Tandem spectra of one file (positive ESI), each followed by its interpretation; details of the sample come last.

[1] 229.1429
211.1333	999	C12H19O3+
197.0169	54
193.1226	113	C12H17O2+
185.1269	22
183.1273	24
147.0703	454
141.1435	43
129.0684	419	C10H9+
111.0929	74
Assignment: C12H21O4+; most likely C12H20O4 as [M+H]+. No structure assigned. Estimated probability 0.73. RT 19.9 min.

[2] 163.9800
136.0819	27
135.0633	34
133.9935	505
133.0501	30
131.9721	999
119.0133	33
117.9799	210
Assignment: Reads as inorganic or metal-containing ion. Estimated probability 0.80. RT 19.9 min.

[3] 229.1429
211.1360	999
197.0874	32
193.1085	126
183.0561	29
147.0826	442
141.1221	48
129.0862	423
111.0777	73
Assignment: C12H21O4+; most likely C12H20O4 as [M+H]+. No structure assigned. RT 19.8 min.

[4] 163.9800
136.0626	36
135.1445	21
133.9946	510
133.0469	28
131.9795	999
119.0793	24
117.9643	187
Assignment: Reads as inorganic or metal-containing ion. This scan alone may not settle the call. Estimated probability 0.78. RT 19.8 min.

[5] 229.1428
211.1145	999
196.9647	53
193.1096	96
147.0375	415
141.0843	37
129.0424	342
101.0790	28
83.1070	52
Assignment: Tentative composition C12H21O4+. This scan alone may not settle the call. Some main peaks are unassigned, so the spectrum may be mixed. RT 19.8 min.

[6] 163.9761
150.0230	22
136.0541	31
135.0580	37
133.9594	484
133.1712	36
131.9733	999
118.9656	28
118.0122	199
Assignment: Reads as inorganic or metal-containing ion. This scan alone may not settle the call. Estimated probability 0.70. RT 19.9 min.

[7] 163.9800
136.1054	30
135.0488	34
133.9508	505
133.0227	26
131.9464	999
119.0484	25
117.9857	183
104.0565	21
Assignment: Reads as inorganic or metal-containing ion. This scan alone may not settle the call. Estimated probability 0.78. RT 19.8 min.

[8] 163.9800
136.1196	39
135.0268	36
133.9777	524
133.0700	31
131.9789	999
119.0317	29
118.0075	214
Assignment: Reads as inorganic or metal-containing ion. This scan alone may not settle the call. Estimated probability 0.78. RT 19.9 min.

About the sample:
Organism or sample type: Homo sapiens
MS platform: LTQ Orbitrap Velos (Thermo Scientific)
Material: maternal plasma
Data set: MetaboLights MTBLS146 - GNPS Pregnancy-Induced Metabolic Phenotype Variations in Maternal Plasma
